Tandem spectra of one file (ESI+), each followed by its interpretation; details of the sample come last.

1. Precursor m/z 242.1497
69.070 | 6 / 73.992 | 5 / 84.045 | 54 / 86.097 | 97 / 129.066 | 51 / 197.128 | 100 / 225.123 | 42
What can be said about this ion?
[M+H]+ of C11H19N3O3; a weak lead is CC(C)CC1NC(=O)C(CCC(N)=O)NC1=O or something close to it. Likely class: Carboxylic acids and derivatives. Confidence 0.63. tR 151 s.
Chance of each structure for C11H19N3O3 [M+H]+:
  CC(C)CC1NC(=O)C(CCC(N)=O)NC1=O (0.63)
  3-(5-butan-2-yl-3,6-dioxopiperazin-2-yl)propanamide, CCC(C)C1NC(=O)C(CCC(N)=O)NC1=O (in silico) (0.03)
  none of these (0.34)
Peaks:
  69.070 C5H9+
  84.045 C4H6NO+
  86.097 C5H12N+
  129.066 C5H9N2O2+
  197.128 C10H17N2O2+
  225.123 C11H17N2O3+

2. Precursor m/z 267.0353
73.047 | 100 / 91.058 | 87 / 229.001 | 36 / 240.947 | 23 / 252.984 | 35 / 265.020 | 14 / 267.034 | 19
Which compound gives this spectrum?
Reads as metal adduct ion. A better scan would help confirm this. Confidence 0.86. tR 152 s.

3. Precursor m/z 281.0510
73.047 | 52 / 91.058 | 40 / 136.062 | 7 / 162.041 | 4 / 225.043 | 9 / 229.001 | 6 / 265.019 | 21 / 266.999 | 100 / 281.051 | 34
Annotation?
Reads as siloxane background ion. Confidence 0.95. tR 149 s.

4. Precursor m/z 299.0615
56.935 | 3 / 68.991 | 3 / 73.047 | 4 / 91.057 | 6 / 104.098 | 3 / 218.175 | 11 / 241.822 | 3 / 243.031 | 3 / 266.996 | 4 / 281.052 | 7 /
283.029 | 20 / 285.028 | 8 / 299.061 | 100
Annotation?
Reads as metal adduct ion. Confidence 0.52. tR 153 s.

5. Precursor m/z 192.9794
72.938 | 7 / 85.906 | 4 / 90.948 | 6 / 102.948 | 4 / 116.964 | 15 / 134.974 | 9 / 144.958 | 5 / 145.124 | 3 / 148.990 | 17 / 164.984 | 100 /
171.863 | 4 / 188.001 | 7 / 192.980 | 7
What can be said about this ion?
Reads as inorganic or metal-containing ion. Confidence 0.80. tR 153 s.

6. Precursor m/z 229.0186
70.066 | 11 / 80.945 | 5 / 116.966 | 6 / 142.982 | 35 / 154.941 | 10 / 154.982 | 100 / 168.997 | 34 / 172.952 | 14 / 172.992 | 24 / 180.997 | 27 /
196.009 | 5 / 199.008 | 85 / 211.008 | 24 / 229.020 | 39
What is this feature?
Mass differences fit H2O to 211.008, CH2O to 199.008, C2H4O2 to 168.997. No formula scored well. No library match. tR 153 s.

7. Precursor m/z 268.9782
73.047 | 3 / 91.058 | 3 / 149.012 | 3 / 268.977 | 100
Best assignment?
Reads as siloxane background ion. A better scan would help confirm this. Confidence 0.93. tR 153 s.

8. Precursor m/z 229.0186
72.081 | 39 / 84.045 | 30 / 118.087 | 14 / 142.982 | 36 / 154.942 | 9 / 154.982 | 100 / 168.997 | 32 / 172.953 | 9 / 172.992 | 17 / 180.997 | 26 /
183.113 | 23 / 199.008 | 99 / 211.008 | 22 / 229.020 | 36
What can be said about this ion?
Mass differences fit H2O to 211.008, CH2O to 199.008, C2H4O2 to 168.997. No formula scored well. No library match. tR 148 s.

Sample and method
Sample origin: Escherichia coli
Mass spectrometer: Q Exactive HF
Preparation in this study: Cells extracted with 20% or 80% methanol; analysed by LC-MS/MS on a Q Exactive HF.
Sample metadata: extract: 20% methanol; genotype: cutA knockout; strain: BW25113
Study: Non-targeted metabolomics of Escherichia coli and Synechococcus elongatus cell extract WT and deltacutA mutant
Tags: CutA, PII-like
